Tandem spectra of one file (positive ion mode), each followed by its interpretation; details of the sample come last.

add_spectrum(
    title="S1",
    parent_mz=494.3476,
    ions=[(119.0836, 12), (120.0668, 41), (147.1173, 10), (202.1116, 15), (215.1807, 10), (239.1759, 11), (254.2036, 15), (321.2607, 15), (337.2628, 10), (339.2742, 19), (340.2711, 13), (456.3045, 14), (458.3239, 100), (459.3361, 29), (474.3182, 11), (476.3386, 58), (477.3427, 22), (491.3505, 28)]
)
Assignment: C28H48NO6+; most likely C28H47NO6 as [M+H]+. No structure assigned. tR 4.7 min.

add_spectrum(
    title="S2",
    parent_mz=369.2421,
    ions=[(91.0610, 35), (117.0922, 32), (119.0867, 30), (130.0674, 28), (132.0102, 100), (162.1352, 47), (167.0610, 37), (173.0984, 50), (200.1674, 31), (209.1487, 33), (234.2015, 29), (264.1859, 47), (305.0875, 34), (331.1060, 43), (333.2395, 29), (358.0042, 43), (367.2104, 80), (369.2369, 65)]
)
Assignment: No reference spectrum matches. No confident formula. Fragments with one fitting formula: 119.0867 C9H11+, 117.0922 C6H13O2+. tR 4.7 min.

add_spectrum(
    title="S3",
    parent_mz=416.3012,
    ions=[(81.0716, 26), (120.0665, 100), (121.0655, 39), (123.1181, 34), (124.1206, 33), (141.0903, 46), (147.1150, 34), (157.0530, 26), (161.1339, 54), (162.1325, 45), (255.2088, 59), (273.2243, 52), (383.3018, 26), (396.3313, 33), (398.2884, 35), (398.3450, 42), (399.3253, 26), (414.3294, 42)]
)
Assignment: Ion formula probably C22H42NO6+. tR 4.7 min.

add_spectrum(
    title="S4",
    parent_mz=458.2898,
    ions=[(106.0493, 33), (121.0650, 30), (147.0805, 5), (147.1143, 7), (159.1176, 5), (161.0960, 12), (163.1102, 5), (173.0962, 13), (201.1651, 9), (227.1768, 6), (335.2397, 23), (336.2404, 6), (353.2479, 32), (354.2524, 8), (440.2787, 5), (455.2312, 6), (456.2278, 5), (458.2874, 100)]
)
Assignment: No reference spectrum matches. No confident formula. Fragments with one fitting formula: 159.1176 C12H15+. tR 4.8 min.

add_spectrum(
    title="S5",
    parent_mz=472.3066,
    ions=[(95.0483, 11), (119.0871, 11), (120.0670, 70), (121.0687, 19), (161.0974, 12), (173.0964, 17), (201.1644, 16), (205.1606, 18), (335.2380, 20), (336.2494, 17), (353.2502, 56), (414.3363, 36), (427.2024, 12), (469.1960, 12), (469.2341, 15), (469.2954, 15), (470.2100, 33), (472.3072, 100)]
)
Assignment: Ion formula probably C28H42NO5+. tR 4.9 min.

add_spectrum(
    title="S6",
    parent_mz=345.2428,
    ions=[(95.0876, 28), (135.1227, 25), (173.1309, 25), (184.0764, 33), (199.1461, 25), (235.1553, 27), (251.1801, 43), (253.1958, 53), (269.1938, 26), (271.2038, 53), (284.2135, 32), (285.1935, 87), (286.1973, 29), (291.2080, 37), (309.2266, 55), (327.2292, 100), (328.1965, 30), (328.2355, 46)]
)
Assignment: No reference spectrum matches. No confident formula. tR 4.9 min.

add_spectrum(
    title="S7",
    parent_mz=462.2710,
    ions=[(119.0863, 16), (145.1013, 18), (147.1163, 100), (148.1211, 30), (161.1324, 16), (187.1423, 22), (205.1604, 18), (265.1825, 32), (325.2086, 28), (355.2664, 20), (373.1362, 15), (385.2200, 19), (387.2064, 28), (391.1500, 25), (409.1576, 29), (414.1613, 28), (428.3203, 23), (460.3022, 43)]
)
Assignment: Ion formula probably C22H40NO9+. A better scan would help confirm this. tR 4.9 min.

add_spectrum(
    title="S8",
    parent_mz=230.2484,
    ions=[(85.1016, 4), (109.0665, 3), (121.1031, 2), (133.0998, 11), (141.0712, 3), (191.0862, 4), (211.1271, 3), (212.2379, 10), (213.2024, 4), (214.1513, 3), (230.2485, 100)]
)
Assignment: Ion formula probably C14H32NO+. tR 5.0 min.

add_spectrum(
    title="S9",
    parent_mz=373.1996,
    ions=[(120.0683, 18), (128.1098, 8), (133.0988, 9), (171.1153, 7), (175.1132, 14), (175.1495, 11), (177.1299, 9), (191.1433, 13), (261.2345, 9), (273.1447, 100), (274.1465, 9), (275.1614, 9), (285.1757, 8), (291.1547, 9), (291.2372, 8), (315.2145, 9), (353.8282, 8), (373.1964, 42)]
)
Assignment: Ion formula probably C20H30NaO5+. A better scan would help confirm this. tR 5.0 min.

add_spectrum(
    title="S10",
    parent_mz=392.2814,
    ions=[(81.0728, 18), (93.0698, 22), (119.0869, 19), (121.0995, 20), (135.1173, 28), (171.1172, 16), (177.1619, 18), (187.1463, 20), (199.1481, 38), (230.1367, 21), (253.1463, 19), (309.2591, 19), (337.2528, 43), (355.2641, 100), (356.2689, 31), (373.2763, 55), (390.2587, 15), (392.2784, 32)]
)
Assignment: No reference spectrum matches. No confident formula. Fragments with one fitting formula: 171.1172 C13H15+, 135.1173 C10H15+, 119.0869 C9H11+, 93.0698 C7H9+. tR 5.1 min.

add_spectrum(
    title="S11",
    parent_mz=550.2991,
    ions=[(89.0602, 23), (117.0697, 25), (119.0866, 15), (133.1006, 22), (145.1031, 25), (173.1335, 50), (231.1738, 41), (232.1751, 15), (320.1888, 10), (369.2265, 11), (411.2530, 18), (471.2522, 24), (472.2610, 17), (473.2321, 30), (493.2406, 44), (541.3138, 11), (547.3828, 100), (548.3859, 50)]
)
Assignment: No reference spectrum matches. No confident formula. Fragments with one fitting formula: 173.1335 C13H17+, 119.0866 C9H11+, 117.0697 C9H9+, 89.0602 C4H9O2+. tR 5.1 min.

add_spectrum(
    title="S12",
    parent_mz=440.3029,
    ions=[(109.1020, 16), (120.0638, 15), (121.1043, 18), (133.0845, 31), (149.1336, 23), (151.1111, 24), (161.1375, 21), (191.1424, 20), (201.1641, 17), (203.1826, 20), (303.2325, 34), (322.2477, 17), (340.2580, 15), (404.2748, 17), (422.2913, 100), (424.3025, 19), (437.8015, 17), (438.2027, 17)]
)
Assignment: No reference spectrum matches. No confident formula. Fragments with one fitting formula: 149.1336 C11H17+, 109.1020 C8H13+. tR 5.3 min.

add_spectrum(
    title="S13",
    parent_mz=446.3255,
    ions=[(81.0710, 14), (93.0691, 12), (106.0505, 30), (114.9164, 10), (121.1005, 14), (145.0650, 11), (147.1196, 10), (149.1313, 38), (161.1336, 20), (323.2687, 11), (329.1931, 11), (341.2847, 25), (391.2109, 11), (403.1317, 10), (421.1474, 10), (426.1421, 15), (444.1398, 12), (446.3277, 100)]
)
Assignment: Ion formula probably C27H44NO4+. tR 5.3 min.

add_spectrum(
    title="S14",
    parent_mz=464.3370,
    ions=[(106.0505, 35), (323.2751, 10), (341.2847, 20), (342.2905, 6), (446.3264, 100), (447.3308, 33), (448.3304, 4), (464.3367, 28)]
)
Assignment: [M+H]+ of C27H45NO5; best candidate, uncertain: serinolithocholic acid, CC(CCC(=O)NC(CO)C(=O)O)C1CCC2C3CCC4CC(O)CCC4(C)C3CCC12C. tR 5.3 min.
Assigned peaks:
- 106.0505 C3H8NO3+
- 323.2751 C24H35+
- 341.2847 C24H37O+
- 446.3264 C27H44NO4+
- 464.3367 C27H46NO5+ precursor
Ranked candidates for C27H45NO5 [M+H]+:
- serinolithocholic acid, CC(CCC(=O)NC(CO)C(=O)O)C1CCC2C3CCC4CC(O)CCC4(C)C3CCC12C 64%
- not listed 36%

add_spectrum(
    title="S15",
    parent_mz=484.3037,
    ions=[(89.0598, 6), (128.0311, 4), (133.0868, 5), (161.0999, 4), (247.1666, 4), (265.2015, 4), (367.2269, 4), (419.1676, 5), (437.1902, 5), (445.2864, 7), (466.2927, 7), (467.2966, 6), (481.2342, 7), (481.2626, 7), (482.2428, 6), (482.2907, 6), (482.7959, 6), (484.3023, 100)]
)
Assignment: The ion is C27H43NNaO5+. Another ion of the same compound would help confirm this. tR 5.4 min.

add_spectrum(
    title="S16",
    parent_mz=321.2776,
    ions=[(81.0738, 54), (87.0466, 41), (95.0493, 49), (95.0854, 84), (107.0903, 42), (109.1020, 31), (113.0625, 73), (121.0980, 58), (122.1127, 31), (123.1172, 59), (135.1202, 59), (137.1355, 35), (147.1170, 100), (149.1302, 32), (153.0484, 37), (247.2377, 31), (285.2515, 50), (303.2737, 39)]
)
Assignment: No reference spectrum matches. No confident formula. Fragments with one fitting formula: 147.1170 C11H15+, 123.1172 C9H15+, 109.1020 C8H13+, 95.0854 C7H11+. tR 5.4 min.

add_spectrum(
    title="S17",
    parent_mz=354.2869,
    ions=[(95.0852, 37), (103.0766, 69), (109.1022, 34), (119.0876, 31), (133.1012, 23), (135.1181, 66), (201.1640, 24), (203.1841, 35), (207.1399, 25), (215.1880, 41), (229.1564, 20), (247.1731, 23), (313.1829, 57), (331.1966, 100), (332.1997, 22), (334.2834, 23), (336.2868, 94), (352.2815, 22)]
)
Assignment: Ion formula probably C17H40NO6+. A better scan would help confirm this. Some main peaks are unassigned, so the spectrum may be mixed. tR 5.4 min.

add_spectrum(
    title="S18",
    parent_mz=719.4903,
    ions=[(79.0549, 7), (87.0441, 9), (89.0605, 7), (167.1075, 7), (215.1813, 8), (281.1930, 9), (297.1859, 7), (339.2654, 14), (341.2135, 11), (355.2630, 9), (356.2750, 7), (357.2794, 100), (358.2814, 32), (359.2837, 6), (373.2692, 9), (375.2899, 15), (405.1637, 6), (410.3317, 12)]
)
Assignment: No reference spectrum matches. No confident formula. Fragments with one fitting formula: 89.0605 C4H9O2+, 87.0441 C4H7O2+, 79.0549 C6H7+. tR 5.4 min.

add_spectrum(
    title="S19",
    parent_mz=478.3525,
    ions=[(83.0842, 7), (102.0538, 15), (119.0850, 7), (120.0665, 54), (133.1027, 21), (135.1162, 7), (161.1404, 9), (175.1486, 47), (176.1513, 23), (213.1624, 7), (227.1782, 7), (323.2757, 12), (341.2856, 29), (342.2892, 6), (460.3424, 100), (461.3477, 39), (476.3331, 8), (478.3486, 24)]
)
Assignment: Tentatively threoninolithocholic acid, CC(O)C(NC(=O)CCC(C)C1CCC2C3CCC4CC(O)CCC4(C)C3CCC12C)C(=O)O or a related isomer (C28H47NO5, [M+H]+). tR 5.5 min.
Assigned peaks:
- 120.0665 C4H10NO3+
- 175.1486 C13H19+
- 341.2856 C24H37O+
- 460.3424 C28H46NO4+
Ranked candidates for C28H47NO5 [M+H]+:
- threoninolithocholic acid, CC(O)C(NC(=O)CCC(C)C1CCC2C3CCC4CC(O)CCC4(C)C3CCC12C)C(=O)O 35%
- not listed 65%

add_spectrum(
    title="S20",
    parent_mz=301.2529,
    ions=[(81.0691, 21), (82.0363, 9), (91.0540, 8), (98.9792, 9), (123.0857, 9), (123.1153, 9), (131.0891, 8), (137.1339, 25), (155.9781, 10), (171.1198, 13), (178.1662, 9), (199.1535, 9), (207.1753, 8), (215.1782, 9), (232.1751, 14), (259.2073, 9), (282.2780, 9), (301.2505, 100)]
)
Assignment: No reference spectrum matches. No confident formula. Neutral losses: C3H6 to 259.2073. Fragments with one fitting formula: 137.1339 C10H17+, 91.0540 C7H7+. tR 5.5 min.

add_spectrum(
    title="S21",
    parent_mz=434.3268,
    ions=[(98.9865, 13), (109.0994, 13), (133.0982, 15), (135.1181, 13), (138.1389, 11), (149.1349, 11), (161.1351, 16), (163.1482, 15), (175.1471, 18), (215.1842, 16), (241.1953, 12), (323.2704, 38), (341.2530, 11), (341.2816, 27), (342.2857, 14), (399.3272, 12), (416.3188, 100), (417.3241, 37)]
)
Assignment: [M+H]+ of C26H43NO4; probably Glycolithocholic acid, CC(CCC(=O)NCC(=O)O)C1CCC2C3CCC4CC(O)CCC4(C)C3CCC12C or a near isomer. tR 5.5 min.

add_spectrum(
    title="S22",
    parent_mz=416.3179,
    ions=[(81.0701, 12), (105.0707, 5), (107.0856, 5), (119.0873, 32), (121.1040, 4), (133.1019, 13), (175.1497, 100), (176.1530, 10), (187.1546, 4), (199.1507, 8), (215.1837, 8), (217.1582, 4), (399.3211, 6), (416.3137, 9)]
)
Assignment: The ion is C26H42NO3+. A better scan would help confirm this. tR 5.5 min.
Assigned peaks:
- 81.0701 C6H9+
- 105.0707 C8H9+
- 107.0856 C8H11+
- 175.1497 C13H19+
- 416.3137 C26H42NO3+ precursor

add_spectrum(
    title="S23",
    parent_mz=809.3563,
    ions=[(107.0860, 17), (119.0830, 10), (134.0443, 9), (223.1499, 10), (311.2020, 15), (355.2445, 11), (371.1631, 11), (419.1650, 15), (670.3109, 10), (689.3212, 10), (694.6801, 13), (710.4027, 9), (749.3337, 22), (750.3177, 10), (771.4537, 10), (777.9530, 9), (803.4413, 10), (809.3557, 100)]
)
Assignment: Ion formula probably C38H58NaO17+. tR 5.6 min.

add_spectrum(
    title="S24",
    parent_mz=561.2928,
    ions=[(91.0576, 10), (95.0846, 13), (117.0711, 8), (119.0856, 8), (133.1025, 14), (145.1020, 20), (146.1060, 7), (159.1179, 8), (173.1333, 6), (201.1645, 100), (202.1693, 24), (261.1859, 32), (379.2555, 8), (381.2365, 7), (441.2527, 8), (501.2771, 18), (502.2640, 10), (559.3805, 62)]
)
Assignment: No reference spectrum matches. No confident formula. Neutral losses: C2H4O2 to 501.2771. Fragments with one fitting formula: 173.1333 C13H17+, 159.1179 C12H15+, 145.1020 C11H13+, 119.0856 C9H11+, 117.0711 C9H9+. tR 5.6 min.

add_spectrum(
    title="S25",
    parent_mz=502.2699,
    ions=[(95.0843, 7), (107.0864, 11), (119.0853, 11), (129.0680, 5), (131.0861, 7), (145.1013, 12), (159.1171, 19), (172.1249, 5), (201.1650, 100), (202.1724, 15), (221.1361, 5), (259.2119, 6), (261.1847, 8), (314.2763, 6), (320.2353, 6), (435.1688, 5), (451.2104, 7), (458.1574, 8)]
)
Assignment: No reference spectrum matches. No confident formula. Fragments with one fitting formula: 159.1171 C12H15+, 145.1013 C11H13+, 131.0861 C10H11+, 107.0864 C8H11+. tR 5.7 min.

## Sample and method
Organism: Homo sapiens
Instrument: maXis
Study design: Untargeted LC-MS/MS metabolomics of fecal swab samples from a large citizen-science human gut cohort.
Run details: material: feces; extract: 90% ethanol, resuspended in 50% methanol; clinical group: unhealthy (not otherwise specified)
Study: AmericanGut3K dataset
Accession: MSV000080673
